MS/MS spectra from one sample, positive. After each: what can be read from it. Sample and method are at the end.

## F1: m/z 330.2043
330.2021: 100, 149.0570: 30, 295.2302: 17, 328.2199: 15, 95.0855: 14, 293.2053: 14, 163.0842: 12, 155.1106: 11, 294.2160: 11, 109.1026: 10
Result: Composition C18H29NNaO3+; not identified further. This ion alone may not settle the call. It comes off at 342 s.

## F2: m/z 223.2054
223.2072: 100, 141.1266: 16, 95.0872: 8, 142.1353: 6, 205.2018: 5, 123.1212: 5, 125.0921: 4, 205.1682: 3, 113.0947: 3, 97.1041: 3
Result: Ion C15H27O+, likely [M+H]+ of C15H26O; structure open. It comes off at 342 s.

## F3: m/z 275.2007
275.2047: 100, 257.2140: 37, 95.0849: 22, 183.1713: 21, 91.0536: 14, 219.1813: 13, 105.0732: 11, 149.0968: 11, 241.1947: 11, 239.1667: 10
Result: Not annotated. It comes off at 345 s.

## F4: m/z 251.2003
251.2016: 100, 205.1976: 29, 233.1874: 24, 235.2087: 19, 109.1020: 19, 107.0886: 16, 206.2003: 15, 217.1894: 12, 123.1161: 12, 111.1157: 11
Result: Best ion formula, uncertain: C16H27O2+. It comes off at 346 s.

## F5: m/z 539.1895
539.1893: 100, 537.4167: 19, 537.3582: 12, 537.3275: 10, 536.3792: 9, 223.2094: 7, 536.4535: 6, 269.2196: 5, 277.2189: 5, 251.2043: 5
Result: Best ion formula, uncertain: C27H32NaO10+. This ion alone may not settle the call. It comes off at 349 s.

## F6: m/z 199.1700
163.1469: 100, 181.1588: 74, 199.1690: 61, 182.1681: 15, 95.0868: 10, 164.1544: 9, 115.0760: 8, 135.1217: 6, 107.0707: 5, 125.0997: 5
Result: Tentatively 5-Dodecanolide, CCCCCCCC1CCCC(=O)O1 or a related isomer (C12H22O2, [M+H]+). Estimated probability 0.67. It comes off at 350 s.
Ranked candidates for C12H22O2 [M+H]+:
  0.29 5-Dodecanolide, CCCCCCCC1CCCC(=O)O1
  0.09 7-Hexyloxepan-2-one, CCCCCCC1CCCCC(=O)O1
  0.06 8-pentyloxocan-2-one, CCCCCC1CCCCCC(=O)O1
  0.04 gamma-Dodecalactone, CCCCCCCCC1CCC(=O)O1
  0.04 5,5-dibutyloxolan-2-one, CCCCC1(CCCC)CCC(=O)O1
  0.48 not listed
Annotated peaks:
  95.0868 = C7H11+
  115.0760 = C6H11O2+
  163.1469 = C12H19+
  181.1588 = C12H21O+
  199.1690 = precursor

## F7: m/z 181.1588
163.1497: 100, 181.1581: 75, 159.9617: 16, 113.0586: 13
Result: Ion C12H21O+, likely [M+H]+ of C12H20O; structure open. Estimated probability 0.83. It comes off at 351 s.
Annotated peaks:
  163.1497 = C12H19+
  181.1581 = precursor

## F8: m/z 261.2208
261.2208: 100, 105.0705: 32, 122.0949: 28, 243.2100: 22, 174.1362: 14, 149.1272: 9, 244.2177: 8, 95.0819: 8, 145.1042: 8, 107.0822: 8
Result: Best ion formula, uncertain: C18H29O+. It comes off at 353 s.

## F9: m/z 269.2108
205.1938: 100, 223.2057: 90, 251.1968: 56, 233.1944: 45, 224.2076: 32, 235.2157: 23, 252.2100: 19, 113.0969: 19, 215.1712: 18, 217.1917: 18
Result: Composition C16H29O3+; not identified further. It comes off at 358 s.

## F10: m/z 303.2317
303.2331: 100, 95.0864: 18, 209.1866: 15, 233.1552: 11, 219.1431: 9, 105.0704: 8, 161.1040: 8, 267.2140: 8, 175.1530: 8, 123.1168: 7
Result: Composition C20H31O2+; not identified further. It comes off at 359 s.

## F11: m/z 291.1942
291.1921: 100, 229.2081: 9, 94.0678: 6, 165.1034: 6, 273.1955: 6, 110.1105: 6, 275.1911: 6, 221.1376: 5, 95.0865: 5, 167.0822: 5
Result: Best ion formula, uncertain: C16H28NaO3+. This ion alone may not settle the call. It comes off at 359 s.

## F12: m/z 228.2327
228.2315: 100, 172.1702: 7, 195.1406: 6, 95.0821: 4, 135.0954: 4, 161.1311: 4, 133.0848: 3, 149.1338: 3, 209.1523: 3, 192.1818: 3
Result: Mass differences fit C4H8 to 172.1702. It comes off at 360 s.

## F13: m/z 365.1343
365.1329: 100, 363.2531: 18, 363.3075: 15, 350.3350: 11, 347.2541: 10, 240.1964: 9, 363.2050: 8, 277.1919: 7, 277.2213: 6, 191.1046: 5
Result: Composition C20H22NaO5+; not identified further. This ion alone may not settle the call. It comes off at 360 s.

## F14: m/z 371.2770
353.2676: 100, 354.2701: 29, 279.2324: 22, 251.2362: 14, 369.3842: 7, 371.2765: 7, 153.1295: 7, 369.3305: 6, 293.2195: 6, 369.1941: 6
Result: Best ion formula, uncertain: C21H39O5+. Estimated probability 0.77. It comes off at 360 s.
Annotated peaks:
  251.2362 = C17H31O+
  279.2324 = C18H31O2+
  353.2676 = C21H37O4+
  371.2765 = precursor

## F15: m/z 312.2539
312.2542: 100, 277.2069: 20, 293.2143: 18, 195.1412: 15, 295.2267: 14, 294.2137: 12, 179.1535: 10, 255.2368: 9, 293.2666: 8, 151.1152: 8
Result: Mass differences fit NH3 to 295.2267. It comes off at 362 s.

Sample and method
Source given for the study: environmental samples
Mass spectrometer: maXis
Method: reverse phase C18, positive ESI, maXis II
Setting: semi-arid steppe facility
Material: soil swab near human cadaver
Treatment: cadaver decomposition
Project: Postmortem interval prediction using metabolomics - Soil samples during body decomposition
